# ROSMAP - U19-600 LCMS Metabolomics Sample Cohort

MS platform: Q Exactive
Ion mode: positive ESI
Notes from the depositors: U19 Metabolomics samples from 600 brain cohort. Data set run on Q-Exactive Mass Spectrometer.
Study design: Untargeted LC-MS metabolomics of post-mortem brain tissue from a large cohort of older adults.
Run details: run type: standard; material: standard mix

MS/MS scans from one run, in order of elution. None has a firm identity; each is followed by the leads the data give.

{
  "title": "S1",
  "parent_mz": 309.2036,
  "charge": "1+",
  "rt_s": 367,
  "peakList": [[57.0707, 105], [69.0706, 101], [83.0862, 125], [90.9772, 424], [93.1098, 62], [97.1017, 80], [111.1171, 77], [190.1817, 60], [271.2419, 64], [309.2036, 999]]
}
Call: Ion formula C16H30NaO4+; adduct and structure open. This ion alone may not settle the call.

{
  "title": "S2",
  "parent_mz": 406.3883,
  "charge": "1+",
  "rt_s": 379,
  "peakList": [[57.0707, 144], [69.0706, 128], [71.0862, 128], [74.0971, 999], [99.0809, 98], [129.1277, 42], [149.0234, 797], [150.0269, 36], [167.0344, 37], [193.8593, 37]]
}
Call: Small ions: 99.0809 C6H11O+, 74.0971 C4H12N+, 71.0862 C5H11+.

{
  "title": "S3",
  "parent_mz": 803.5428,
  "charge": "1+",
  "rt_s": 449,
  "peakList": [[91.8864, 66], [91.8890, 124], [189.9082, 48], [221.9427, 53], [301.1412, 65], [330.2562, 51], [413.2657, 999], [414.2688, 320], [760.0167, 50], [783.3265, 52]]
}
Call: Best ion formula, uncertain: C48H76NaO8+. (p = 0.89).
Fragment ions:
301.1412 C16H22NaO4+
413.2657 C24H38NaO4+

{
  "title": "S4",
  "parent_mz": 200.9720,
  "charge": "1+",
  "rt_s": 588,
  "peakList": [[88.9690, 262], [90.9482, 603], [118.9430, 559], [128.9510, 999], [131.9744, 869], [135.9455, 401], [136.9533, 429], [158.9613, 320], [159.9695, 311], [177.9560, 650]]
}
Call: Likely inorganic or metal-containing ion. (p = 0.80)
